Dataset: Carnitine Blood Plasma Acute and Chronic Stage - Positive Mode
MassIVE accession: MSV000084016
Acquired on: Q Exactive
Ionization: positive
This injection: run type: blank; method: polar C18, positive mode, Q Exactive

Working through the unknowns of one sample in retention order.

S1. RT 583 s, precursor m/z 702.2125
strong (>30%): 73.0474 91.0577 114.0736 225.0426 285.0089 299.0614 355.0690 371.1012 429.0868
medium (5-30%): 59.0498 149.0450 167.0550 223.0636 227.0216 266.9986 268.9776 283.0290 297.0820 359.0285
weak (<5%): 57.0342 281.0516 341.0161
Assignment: Reads as siloxane background ion. Estimated probability 0.95.

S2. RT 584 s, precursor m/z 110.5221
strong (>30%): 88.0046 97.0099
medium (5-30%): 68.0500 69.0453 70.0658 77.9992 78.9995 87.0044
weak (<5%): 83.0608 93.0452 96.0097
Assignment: No confident formula. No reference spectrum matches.

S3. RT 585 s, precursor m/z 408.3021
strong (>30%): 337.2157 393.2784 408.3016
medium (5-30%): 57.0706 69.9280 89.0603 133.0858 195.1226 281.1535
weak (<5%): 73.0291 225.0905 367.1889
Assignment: Small ions: 89.0603 C4H9O2+, 57.0706 C4H9+. No confident formula. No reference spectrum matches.
